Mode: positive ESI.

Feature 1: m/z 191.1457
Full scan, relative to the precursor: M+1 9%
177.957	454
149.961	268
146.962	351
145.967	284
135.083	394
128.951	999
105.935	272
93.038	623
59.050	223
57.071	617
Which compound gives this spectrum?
Mass differences fit C4H8 to 135.083. No formula scored well. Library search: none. Retention time: 22.3 min. Energy setting: 30.

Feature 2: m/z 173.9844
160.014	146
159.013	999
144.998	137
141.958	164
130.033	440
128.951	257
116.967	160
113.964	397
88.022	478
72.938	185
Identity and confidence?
Reads as inorganic or metal-containing ion. (p = 0.80). Retention time: 22.3 min. Energy setting: 30.

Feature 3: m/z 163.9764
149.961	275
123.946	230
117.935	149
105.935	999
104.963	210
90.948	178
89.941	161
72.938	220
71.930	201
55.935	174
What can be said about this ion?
Reads as inorganic or metal-containing ion. (p = 0.80). Retention time: 22.3 min. Energy setting: 30.

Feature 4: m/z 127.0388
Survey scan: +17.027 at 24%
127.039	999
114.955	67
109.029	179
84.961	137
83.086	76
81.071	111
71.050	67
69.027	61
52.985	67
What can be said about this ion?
The ion is C6H7O3+. Retention time: 22.3 min. Energy setting: 30.

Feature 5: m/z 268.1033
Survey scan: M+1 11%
268.106	55	C10H14N5O4+ precursor
253.880	82
137.066	35
136.062	999	C5H6N5+
109.101	52
95.086	82	C7H11+
83.086	30
81.071	36
71.086	30
57.071	32
What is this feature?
Tentatively Adenosine, Nc1ncnc2c1ncn2C1OC(CO)C(O)C1O (C10H13N5O4, [M+H]+). Class: Purine nucleosides. (p = 0.54). Retention time: 22.3 min. Energy setting: 30.
Possible structures for C10H13N5O4 [M+H]+ (probability): 54% Adenosine, Nc1ncnc2c1ncn2C1OC(CO)C(O)C1O; 46% something else

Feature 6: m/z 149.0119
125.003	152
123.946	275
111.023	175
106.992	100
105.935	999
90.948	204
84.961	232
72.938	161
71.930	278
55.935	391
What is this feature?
Reads as inorganic or metal-containing ion. (p = 0.80). Retention time: 22.3 min. Energy setting: 30.

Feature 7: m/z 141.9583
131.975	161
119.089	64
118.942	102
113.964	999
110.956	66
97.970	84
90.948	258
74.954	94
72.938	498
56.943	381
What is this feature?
Reads as inorganic or metal-containing ion. (p = 0.80). Retention time: 22.4 min. Energy setting: 30.

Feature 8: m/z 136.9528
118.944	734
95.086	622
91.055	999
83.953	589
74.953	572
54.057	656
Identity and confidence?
Probably not a sample metabolite as such: iron adduct ion, FeCH5O4+. A better scan would help confirm this. (p = 0.93). Retention time: 22.4 min. Energy setting: 30.

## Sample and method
Organism or sample type: Homo sapiens
MS platform: Agilent 6545 QTOF
Preparation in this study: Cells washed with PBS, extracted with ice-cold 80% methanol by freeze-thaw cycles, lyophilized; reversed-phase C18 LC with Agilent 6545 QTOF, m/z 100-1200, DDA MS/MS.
Strain: MDA-MB-231
Genotype: control (empty vector)
Extract: 80% methanol
Material: breast cancer cells
This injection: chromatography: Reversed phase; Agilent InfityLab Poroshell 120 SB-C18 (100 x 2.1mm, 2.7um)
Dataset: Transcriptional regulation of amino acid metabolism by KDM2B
